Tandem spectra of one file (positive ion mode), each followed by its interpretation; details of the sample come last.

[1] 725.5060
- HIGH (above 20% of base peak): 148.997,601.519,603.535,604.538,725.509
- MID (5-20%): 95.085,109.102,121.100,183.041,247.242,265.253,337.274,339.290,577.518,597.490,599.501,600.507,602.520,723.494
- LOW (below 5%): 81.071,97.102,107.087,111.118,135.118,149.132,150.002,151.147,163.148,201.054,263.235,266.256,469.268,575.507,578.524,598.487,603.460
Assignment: C41H74O8P+; most likely C41H73O8P as [M+H]+. No structure assigned. A better scan would help confirm this. Confidence 0.75. Elutes at 9.3 min.
Peaks:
725.509 C41H74O8P+ (precursor)
603.535 C39H71O4+
601.519 C39H69O4+
599.501 C39H67O4+
577.518 C37H69O4+
575.507 C37H67O4+
469.268 C25H42O6P+
339.290 C21H39O3+
337.274 C21H37O3+
247.242 C18H31+
183.041 C5H12O5P+
163.148 C12H19+
149.132 C11H17+
135.118 C10H15+
121.100 C9H13+
109.102 C8H13+
95.085 C7H11+
Structure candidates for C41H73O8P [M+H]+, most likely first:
CCCCCC=CCC=CCCCCCCCC(=O)OCC(COP(=O)(O)OCC)OC(=O)CCCCCCCC=CCC=CCCCCC 0.30
CCC=CCC=CCC=CCCCCCCCCCC(=O)OC(COC(=O)CCCCCCCC=CCCCCCC)COP(=O)(O)OCC 0.06
other 0.64

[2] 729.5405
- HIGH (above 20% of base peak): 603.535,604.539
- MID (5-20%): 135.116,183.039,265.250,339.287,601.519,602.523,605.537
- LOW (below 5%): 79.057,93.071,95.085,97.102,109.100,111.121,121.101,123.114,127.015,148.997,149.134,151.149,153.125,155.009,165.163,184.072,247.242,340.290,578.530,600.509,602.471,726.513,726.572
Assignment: C41H78O8P+; most likely C41H77O8P as [M+H]+. No structure assigned. Likely class: Glycerophospholipids. Confidence 0.93. Elutes at 8.4 min.
Peaks:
603.535 C39H71O4+
601.519 C39H69O4+
339.287 C21H39O3+
247.242 C18H31+
149.134 C11H17+
135.116 C10H15+
97.102 C7H13+
95.085 C7H11+
Structure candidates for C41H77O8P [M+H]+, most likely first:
CCCCCCCCC=CCCCCCCCC(=O)OCC(COP(=O)(O)OCC)OC(=O)CCCCCCCC=CCCCCCCCC 0.30
CCCCCCCCC=CCCCCCCCC(=O)OCC(COP(=O)(OC)OC)OC(=O)CCCCCCCC=CCCCCCCCC 0.07
CCCCCCCC=CCCCCCCCC(=O)OCC(COP(=O)(O)OCC)OC(=O)CCCCCCCC=CCCCCCCCCC 0.05
other 0.58

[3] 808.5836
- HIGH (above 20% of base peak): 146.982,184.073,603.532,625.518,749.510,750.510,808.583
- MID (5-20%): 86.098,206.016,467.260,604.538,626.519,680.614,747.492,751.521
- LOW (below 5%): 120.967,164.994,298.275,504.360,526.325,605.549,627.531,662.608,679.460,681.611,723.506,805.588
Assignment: Composition C44H84NNaO8P+; not identified further. Likely class: Glycerophospholipids. Confidence 0.95. Elutes at 10.0 min.
Peaks:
808.583 C44H84NNaO8P+ (precursor)
751.521 C41H77NaO8P+
750.510 C40H74NNaO8P+
749.510 C41H75NaO8P+
526.325 C26H50NNaO6P+
504.360 C28H52NNaO3P+
298.275 C18H36NO2+
146.982 C2H5NaO4P+
120.967 C2H2O4P+

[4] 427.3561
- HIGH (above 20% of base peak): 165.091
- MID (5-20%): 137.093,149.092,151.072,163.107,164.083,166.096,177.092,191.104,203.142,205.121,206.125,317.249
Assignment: C29H47O2+; most likely C29H46O2 as [M+H]+. No structure assigned. Confidence 0.73. Elutes at 10.3 min.
Peaks:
317.249 C21H33O2+
205.121 C13H17O2+
203.142 C14H19O+
165.091 C10H13O2+
Structure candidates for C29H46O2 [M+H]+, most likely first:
CC(C)=CCCC(C)=CCCC(C)CCCC1(C)CCc2c(C)c(O)c(C)c(C)c2O1 0.44
CC(C)=CCCC(C)=CCCC(C)=CCCC(C)CCc1c(C)c(O)c(C)c(C)c1O 0.08
other 0.48

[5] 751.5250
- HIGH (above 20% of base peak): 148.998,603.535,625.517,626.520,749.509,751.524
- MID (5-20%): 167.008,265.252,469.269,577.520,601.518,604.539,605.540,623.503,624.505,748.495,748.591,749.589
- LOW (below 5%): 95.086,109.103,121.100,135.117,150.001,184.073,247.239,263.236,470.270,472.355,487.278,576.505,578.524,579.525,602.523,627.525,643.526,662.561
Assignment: C41H77NaO8P+; most likely C41H77O8P as [M+Na]+. No structure assigned. Confidence 0.98. Elutes at 9.4 min.
Peaks:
751.524 C41H77NaO8P+ (precursor)
487.278 C23H45NaO7P+
167.008 C2H9NaO5P+
148.998 C2H7NaO4P+
Structure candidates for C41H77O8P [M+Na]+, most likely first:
CCCCCCCCC=CCCCCCCCC(=O)OCC(COP(=O)(O)OCC)OC(=O)CCCCCCCC=CCCCCCCCC 0.30
CCCCCCCCC=CCCCCCCCC(=O)OCC(COP(=O)(OC)OC)OC(=O)CCCCCCCC=CCCCCCCCC 0.07
other 0.63

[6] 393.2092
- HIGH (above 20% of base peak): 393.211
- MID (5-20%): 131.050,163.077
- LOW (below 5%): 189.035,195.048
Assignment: Composition C16H34NaO9+; not identified further. This ion alone may not settle the call. Elutes at 3.3 min.

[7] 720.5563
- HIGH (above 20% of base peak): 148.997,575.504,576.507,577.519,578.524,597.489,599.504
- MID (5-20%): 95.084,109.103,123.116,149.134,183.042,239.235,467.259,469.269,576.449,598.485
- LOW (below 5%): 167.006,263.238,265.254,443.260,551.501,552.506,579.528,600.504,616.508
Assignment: Composition C39H79NO8P+; not identified further. Likely class: Glycerophospholipids. Confidence 0.96. Elutes at 9.5 min.
Peaks:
577.519 C37H69O4+
575.504 C37H67O4+
263.238 C18H31O+
183.042 C5H12O5P+
123.116 C9H15+
95.084 C7H11+

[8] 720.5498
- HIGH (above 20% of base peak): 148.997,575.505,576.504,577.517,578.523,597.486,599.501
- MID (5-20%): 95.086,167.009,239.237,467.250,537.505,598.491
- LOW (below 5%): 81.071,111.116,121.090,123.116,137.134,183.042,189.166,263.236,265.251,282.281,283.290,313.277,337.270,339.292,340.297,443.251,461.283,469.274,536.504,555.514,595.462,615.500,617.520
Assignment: Composition C39H79NO8P+; not identified further. Likely class: Glycerophospholipids. Confidence 0.96. Elutes at 10.1 min.
Peaks:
597.486 C32H70O7P+
577.517 C37H69O4+
575.505 C37H67O4+
537.505 C38H65O+
263.236 C18H31O+
239.237 C16H31O+
183.042 C5H12O5P+
95.086 C7H11+

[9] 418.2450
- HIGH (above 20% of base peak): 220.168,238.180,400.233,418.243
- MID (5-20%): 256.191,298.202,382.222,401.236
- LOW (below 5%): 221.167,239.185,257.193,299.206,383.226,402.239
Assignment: C20H36NO8+; most likely C20H35NO8 as [M+H]+. No structure assigned. Confidence 0.82. Elutes at 1.1 min.
Peaks:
418.243 C20H36NO8+ (precursor)
400.233 C20H34NO7+
382.222 C20H32NO6+
298.202 C16H28NO4+
256.191 C14H26NO3+
238.180 C14H24NO2+
220.168 C14H22NO+

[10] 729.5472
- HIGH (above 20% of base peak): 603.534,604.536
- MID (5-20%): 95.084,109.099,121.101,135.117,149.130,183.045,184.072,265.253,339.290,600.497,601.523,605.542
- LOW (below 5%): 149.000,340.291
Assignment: C41H78O8P+; most likely C41H77O8P as [M+H]+. No structure assigned. Likely class: Glycerophospholipids. Confidence 0.93. Elutes at 7.3 min.
Peaks:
603.534 C39H71O4+
601.523 C39H69O4+
339.290 C21H39O3+
183.045 C12H7O2+
149.000 C4H6O4P+
135.117 C10H15+
121.101 C9H13+
Structure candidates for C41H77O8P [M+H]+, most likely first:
CCCCCCCCC=CCCCCCCCC(=O)OCC(COP(=O)(O)OCC)OC(=O)CCCCCCCC=CCCCCCCCC 0.30
CCCCCCCCC=CCCCCCCCC(=O)OCC(COP(=O)(OC)OC)OC(=O)CCCCCCCC=CCCCCCCCC 0.07
CCCCCCCC=CCCCCCCCC(=O)OCC(COP(=O)(O)OCC)OC(=O)CCCCCCCC=CCCCCCCCCC 0.05
other 0.58

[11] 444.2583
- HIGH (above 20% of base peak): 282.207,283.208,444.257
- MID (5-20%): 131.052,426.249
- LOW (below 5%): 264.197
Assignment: Tentative composition C22H38NO8+. Confidence 0.67. Elutes at 3.1 min.
Peaks:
444.257 C22H38NO8+ (precursor)
426.249 C22H36NO7+
282.207 C16H28NO3+
264.197 C16H26NO2+

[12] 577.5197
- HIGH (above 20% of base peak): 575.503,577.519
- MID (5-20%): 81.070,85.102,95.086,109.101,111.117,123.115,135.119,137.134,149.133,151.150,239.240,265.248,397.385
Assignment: Composition C37H69O4+; not identified further. Elutes at 9.5 min.

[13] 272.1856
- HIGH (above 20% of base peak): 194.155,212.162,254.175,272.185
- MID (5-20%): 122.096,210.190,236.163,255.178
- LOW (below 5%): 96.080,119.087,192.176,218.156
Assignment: C14H26NO4+; most likely C14H25NO4 as [M+H]+. No structure assigned. Confidence 0.92. Elutes at 0.6 min.
Peaks:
272.185 C14H26NO4+ (precursor)
254.175 C14H24NO3+
236.163 C14H22NO2+
194.155 C12H20NO+
122.096 C8H12N+
119.087 C9H11+
96.080 C6H10N+

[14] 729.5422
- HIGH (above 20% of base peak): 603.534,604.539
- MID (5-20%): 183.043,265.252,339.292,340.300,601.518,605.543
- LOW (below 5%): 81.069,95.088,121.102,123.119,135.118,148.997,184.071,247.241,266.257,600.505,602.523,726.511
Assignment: C41H78O8P+; most likely C41H77O8P as [M+H]+. No structure assigned. Likely class: Glycerophospholipids. Confidence 0.93. Elutes at 7.8 min.
Peaks:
603.534 C39H71O4+
601.518 C39H69O4+
135.118 C10H15+
Structure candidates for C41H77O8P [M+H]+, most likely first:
CCCCCCCCC=CCCCCCCCC(=O)OCC(COP(=O)(O)OCC)OC(=O)CCCCCCCC=CCCCCCCCC 0.30
CCCCCCCCC=CCCCCCCCC(=O)OCC(COP(=O)(OC)OC)OC(=O)CCCCCCCC=CCCCCCCCC 0.07
CCCCCCCC=CCCCCCCCC(=O)OCC(COP(=O)(O)OCC)OC(=O)CCCCCCCC=CCCCCCCCCC 0.05
other 0.58

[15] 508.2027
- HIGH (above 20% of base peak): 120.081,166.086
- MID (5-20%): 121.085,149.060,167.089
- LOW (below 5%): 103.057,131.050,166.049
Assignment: Formula candidates: C25H34NO8S+ 0.09. Low-mass fragments fit 120.081 C8H10N+. Elutes at 0.5 min.

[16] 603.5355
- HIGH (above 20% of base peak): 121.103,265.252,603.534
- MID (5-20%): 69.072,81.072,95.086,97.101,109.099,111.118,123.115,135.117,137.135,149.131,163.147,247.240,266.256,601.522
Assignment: Low-mass fragments fit 135.117 C10H15+, 97.101 C7H13+, 95.086 C7H11+. Elutes at 9.0 min.

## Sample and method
Source given for the study: food metagenome
Acquired on: maXis
Preparation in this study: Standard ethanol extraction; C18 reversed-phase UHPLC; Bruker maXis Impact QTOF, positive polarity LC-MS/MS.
Sample: material: fruit chop - honeydew; extract: ethanol; method: C18 RP-UHPLC, positive mode, maXis Impact
Study: GFOP - Food - Plate20 fruit/veg
MassIVE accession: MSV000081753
